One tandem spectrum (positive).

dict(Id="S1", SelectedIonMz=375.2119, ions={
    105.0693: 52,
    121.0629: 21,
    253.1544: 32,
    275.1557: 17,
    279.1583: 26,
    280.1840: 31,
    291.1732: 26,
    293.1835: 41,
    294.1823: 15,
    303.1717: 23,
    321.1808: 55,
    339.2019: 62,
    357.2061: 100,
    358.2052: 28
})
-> Tentatively methylprednisolone, CC1CC2C(C(O)CC3(C)C2CCC3(O)C(=O)CO)C2(C)C=CC(=O)C=C12 (C22H30O5, [M+H]+). (p = 0.56). Retention time: 454 s.
Annotated peaks: m/z 105.0693 C8H9+; m/z 279.1583 C16H23O4+; m/z 291.1732 C21H23O+; m/z 294.1823 C17H26O4+•; m/z 303.1717 C22H23O+; m/z 321.1808 C22H25O2+; m/z 357.2061 C22H29O4+
Possible structures for C22H30O5 [M+H]+ (probability): methylprednisolone, CC1CC2C(C(O)CC3(C)C2CCC3(O)C(=O)CO)C2(C)C=CC(=O)C=C12: 0.56; other: 0.44

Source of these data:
Organism or sample type: Homo sapiens
Mass spectrometer: micrOTOF-Q II
Study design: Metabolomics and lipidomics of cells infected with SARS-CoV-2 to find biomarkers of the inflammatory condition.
Method: HPLC-MS, micrOTOF-Q II
Study: Study on the metabolomics and lipidomics approach of cells infected by SARS-CoV-2 virus (Brazil)
Repository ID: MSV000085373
